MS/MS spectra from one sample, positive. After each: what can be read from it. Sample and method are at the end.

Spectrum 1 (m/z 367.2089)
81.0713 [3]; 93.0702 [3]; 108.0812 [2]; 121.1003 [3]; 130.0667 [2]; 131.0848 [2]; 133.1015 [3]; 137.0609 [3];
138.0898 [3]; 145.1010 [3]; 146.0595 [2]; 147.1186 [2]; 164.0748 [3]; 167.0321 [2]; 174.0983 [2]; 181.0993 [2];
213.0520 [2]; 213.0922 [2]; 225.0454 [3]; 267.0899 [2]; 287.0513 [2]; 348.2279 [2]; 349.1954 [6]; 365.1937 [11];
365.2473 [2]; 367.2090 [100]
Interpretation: Ion formula probably C18H32NaO6+. A better scan would help confirm this. tR 4.0 min.

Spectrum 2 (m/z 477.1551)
147.0430 [2]; 161.0614 [4]; 173.0617 [3]; 175.0766 [3]; 251.0695 [7] = C16H11O3+; 253.0820 [2]; 339.1380 [2]; 367.1293 [5];
371.1322 [4]; 372.1339 [3]; 377.1169 [5] = C26H17O3+; 378.1218 [2]; 381.1139 [6] = C25H17O4+ loss of C2H8O4; 385.1439 [3]; 388.1015 [4]; 395.1281 [15] = C26H19O4+ loss of CH6O4;
396.1267 [5]; 399.1233 [3]; 405.1157 [3]; 406.1190 [3]; 413.1402 [24] = C26H21O5+ loss of CH2O2 + H2O; 414.1426 [9]; 423.1227 [100] = C27H19O5+ loss of 3 H2O; 424.1256 [30];
425.1291 [4]; 441.1339 [10] = C27H21O6+ loss of 2 H2O; 459.1435 [6] = C27H23O7+ loss of H2O; 460.1505 [3]
Interpretation: Likely formula C27H24O8 ([M+H]+, ion C27H25O8+). tR 3.9 min.

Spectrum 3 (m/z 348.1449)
107.0489 [6] = C7H7O+; 123.0815 [5] = C8H11O+; 131.0484 [7]; 173.0597 [5] = C11H9O2+; 195.0829 [6]; 197.0926 [5]; 207.0787 [8]; 210.0676 [5];
221.0967 [15] = C16H13O+; 225.0902 [38] = C15H13O2+; 226.0972 [8]; 231.0350 [5]; 239.1066 [7] = C16H15O2+; 249.0482 [5]; 249.0917 [31] = C17H13O2+ loss of CH9NO4; 250.0957 [5];
253.0847 [8]; 267.0526 [5]; 267.1021 [100] = C17H15O3+ loss of CH7NO3; 268.1044 [16]; 277.0829 [11]; 285.1145 [8]; 288.1604 [5]; 295.0968 [54] = C18H15O4+ loss of 2 H2O + NH3;
296.0981 [6]; 307.0655 [6]; 325.0750 [15]; 343.0827 [25]
Interpretation: Ion formula C18H22NO6+; adduct and structure open. A better scan would help confirm this. tR 3.8 min.

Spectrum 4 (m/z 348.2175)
81.0710 [9] = C6H9+; 83.0865 [8] = C6H11+; 93.0688 [10]; 95.0498 [11] = C6H7O+; 95.0857 [15] = C7H11+; 101.0590 [8] = C5H9O2+; 105.0696 [14] = C8H9+; 107.0831 [9];
109.1028 [11]; 118.0644 [9] = C8H8N+; 119.0845 [15]; 121.1007 [17] = C9H13+; 125.0966 [29] = C8H13O+; 131.0851 [9] = C10H11+; 133.1014 [15] = C10H13+; 135.1163 [9] = C10H15+;
139.1150 [10]; 145.1010 [10] = C11H13+; 147.1171 [19] = C11H15+; 149.0964 [13] = C10H13O+; 159.1180 [8] = C12H15+; 230.1541 [81] = C15H20NO+; 231.1592 [15]; 237.1490 [8] = C14H21O3+;
248.1641 [24] = C15H22NO2+; 275.2013 [22] = C18H27O2+ loss of C2H3NO2; 346.1998 [9]; 348.2164 [100] = precursor
Interpretation: Ion formula probably C20H30NO4+. tR 3.9 min.

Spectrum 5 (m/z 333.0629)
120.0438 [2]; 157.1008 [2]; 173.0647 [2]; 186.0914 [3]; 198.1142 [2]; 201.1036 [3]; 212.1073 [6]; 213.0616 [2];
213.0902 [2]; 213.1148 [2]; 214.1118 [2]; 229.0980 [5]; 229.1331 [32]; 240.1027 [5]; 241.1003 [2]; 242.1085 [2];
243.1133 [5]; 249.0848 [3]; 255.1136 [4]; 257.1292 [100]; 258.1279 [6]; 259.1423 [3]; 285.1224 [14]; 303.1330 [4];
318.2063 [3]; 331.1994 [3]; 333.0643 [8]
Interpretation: Ion formula C12H14N4NaO4S+; adduct and structure open. This ion alone may not settle the call. Some main peaks are unassigned, so the spectrum may be mixed. tR 3.9 min.

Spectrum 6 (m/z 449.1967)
105.0699 [5] = C8H9+; 107.0491 [15] = C7H7O+; 119.0867 [3]; 133.0650 [100] = C9H9O+; 134.0680 [11]; 136.0618 [4]; 145.0657 [31] = C10H9O+; 146.0688 [6];
159.0795 [4]; 171.0816 [14] = C12H11O+; 187.0796 [3]; 188.0734 [3]; 239.1073 [15] = C16H15O2+; 240.1070 [3]; 247.1103 [3]; 265.1238 [8] = C18H17O2+;
273.1314 [4]; 275.0998 [8]; 277.1244 [3]; 281.1197 [4]; 301.1216 [6] = C21H17O2+; 319.1332 [9] = C21H19O3+; 320.1385 [4]; 337.1409 [4];
413.1690 [4]; 414.1783 [3]; 415.1577 [4]; 446.2890 [3]
Interpretation: Likely formula C27H28O6 ([M+H]+, ion C27H29O6+). tR 4.4 min.

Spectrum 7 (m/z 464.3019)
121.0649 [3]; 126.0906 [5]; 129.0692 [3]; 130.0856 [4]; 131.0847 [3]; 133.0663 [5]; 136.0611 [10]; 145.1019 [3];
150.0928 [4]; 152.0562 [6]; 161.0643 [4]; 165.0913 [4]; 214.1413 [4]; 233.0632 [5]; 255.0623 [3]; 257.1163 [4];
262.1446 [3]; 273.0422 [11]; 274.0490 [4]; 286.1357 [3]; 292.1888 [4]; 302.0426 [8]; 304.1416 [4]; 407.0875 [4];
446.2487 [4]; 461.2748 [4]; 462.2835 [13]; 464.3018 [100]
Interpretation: Ion formula probably C26H42NO6+. tR 4.3 min.

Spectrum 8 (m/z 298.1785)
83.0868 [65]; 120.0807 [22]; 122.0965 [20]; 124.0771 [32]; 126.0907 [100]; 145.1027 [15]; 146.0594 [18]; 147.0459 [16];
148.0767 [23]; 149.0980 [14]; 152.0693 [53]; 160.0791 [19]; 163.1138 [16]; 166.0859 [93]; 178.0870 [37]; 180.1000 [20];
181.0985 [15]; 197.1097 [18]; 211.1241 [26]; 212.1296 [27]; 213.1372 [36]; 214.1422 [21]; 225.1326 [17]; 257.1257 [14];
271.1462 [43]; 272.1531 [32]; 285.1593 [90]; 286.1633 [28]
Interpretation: Low-mass fragments fit 122.0965 C8H12N+, 120.0807 C8H10N+. Often a marker: 120.0807 (phenylalanine immonium); isomers are possible. tR 4.2 min.

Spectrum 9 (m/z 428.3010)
91.0534 [3]; 97.1009 [4]; 98.0972 [8] = C6H12N+; 100.0774 [5]; 101.0594 [5] = C5H9O2+; 109.1010 [6] = C8H13+; 112.0751 [5] = C6H10NO+; 114.0904 [8];
118.0867 [24] = C5H12NO2+; 121.1039 [5]; 126.0918 [15] = C7H12NO+; 143.1173 [5]; 144.1022 [54] = C7H14NO2+; 145.1046 [4]; 171.1493 [10]; 177.1673 [4];
186.1516 [6]; 188.1760 [8]; 224.1654 [4] = C13H22NO2+; 242.1761 [14] = C13H24NO3+; 280.2261 [8] = C17H30NO2+; 298.2383 [100] = C17H32NO3+; 299.2434 [20]; 356.2473 [4];
367.1817 [5]; 411.3206 [59]; 412.3245 [16]; 428.3029 [14] = precursor
Interpretation: Ion formula probably C23H42NO6+. tR 4.3 min.

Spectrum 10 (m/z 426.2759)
83.0856 [4] = C6H11+; 118.0872 [4] = C5H12NO2+; 121.1026 [2]; 122.0979 [11]; 126.0922 [4] = C7H12NO+; 134.0955 [2]; 136.1120 [3]; 144.1014 [2];
178.0876 [2]; 180.1026 [3]; 227.1173 [2]; 227.1534 [2]; 228.1602 [3]; 237.1062 [3]; 241.1681 [4]; 258.1653 [3];
271.1394 [2]; 272.1511 [6]; 285.1617 [2]; 300.1858 [10]; 301.1918 [100] = C18H25N2O2+; 302.1958 [21]; 303.1694 [4] = C17H23N2O3+; 303.1993 [3];
312.2127 [2]; 380.2796 [3]; 410.2865 [3]; 426.2755 [36] = precursor
Interpretation: Ion formula probably C25H36N3O3+. tR 4.5 min.

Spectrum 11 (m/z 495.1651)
223.0759 [2]; 251.0708 [6] = C16H11O3+; 252.0764 [3]; 253.0853 [2]; 353.1182 [5] = C24H17O3+; 367.1342 [5] = C25H19O3+; 371.1299 [5] = C24H19O4+; 377.1160 [3];
381.1117 [6] = C25H17O4+; 385.1454 [2]; 387.0999 [3]; 389.1389 [2]; 395.1279 [17] = C26H19O4+; 396.1305 [5]; 405.1121 [3]; 413.1387 [27] = C26H21O5+ loss of CH6O4;
414.1428 [9]; 423.1231 [100] = C27H19O5+ loss of H8O4; 424.1266 [35]; 425.1302 [7]; 431.1487 [3]; 441.1338 [12] = C27H21O6+ loss of 3 H2O; 442.1349 [3]; 459.1432 [9] = C27H23O7+ loss of 2 H2O;
460.1487 [3]
Interpretation: Ion formula probably C27H27O9+. tR 3.9 min.

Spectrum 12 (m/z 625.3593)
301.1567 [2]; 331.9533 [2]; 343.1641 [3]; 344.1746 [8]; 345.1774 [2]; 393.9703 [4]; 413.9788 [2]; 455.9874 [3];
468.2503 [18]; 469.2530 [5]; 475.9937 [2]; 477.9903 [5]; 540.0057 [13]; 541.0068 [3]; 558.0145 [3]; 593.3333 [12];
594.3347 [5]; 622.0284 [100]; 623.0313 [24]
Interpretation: Ion formula C34H49N4O7+; adduct and structure open. A better scan would help confirm this. Some main peaks are unassigned, so the spectrum may be mixed. tR 4.2 min.

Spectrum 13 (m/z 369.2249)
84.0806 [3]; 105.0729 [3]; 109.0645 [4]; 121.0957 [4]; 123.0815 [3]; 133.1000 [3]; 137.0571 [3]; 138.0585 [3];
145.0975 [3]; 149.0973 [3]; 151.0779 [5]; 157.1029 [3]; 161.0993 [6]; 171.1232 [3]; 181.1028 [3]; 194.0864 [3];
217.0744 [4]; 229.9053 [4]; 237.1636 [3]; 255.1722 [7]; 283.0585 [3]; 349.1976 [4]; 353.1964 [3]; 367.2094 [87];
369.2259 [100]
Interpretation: Ion formula probably C18H34NaO6+. A better scan would help confirm this. tR 3.9 min.

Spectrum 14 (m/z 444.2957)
101.0586 [9]; 109.0671 [9]; 112.0761 [12] = C6H10NO+; 137.0954 [12] = C9H13O+; 142.0860 [32] = C7H12NO2+; 144.1024 [10] = C7H14NO2+; 145.0257 [15]; 149.0595 [14] = C9H9O2+;
149.0970 [10] = C10H13O+; 158.0979 [13]; 160.0974 [100] = C7H14NO3+; 177.0534 [45]; 188.1276 [9] = C9H18NO3+; 210.1469 [10]; 228.1577 [19]; 258.1694 [40] = C13H24NO4+;
266.1772 [11] = C15H24NO3+; 272.1830 [10]; 284.1853 [14] = C15H26NO4+; 291.1974 [19]; 302.1980 [27] = C15H28NO5+; 383.1795 [12]; 403.0758 [25]; 426.2844 [52] = C23H40NO6+ loss of H2O;
427.2914 [22] = C23H41NO6+•; 428.2228 [10]; 442.2940 [9]; 444.2900 [16]
Interpretation: Ion formula C23H42NO7+; adduct and structure open. A better scan would help confirm this. tR 4.1 min.

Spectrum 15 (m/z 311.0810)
92.0496 [16] = C6H6N+ (piece *c1ccc(N)cc1); 108.0446 [41] = C6H6NO+; 109.0474 [3]; 110.0601 [2]; 127.0502 [4]; 141.0535 [5]; 154.0611 [11] = C6H8N3O2+ (piece *Nc1cc(OC)nc(OC)n1); 155.0687 [6];
156.0116 [34] = C6H6NO2S+ (piece *S(=O)(=O)c1ccc(N)cc1); 156.0769 [100] = C6H10N3O2+ (piece *Nc1cc(OC)nc(OC)n1); 157.0141 [2]; 157.0491 [2]; 157.0798 [7]; 173.0588 [10]; 218.0229 [8] = C6H8N3O4S+ (piece *S(=O)(=O)Nc1cc(OC)nc(OC)n1); 230.0800 [5];
245.1034 [10] = C12H13N4O2+ loss of H2O2S; 311.0811 [13] = precursor
Interpretation: [M+H]+ of C12H14N4O4S, probably Sulfadimethoxine, COc1cc(NS(=O)(=O)c2ccc(N)cc2)nc(OC)n1. Class: Benzene and substituted derivatives. tR 3.9 min.
Structure candidates for C12H14N4O4S [M+H]+, most likely first: Sulfadimethoxine, COc1cc(NS(=O)(=O)c2ccc(N)cc2)nc(OC)n1 (0.79) | sulphamoprine, COc1cc(OC)nc(NS(=O)(=O)c2ccc(N)cc2)n1 (0.09) | Sulfadoxine, COc1ncnc(NS(=O)(=O)c2ccc(N)cc2)c1OC (0.05) | none of these (0.07)

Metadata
Organism or sample type: Ceratotherium simum simum
Acquired on: maXis
Study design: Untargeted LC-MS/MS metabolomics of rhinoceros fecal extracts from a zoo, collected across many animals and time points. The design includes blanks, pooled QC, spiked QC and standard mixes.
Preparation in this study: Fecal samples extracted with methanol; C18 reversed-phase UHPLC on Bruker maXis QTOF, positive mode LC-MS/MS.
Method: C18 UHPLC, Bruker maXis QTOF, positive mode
Extract: methanol
Material: feces
Study: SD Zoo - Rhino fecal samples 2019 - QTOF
Keywords: rhino, transition, fecal metabolome
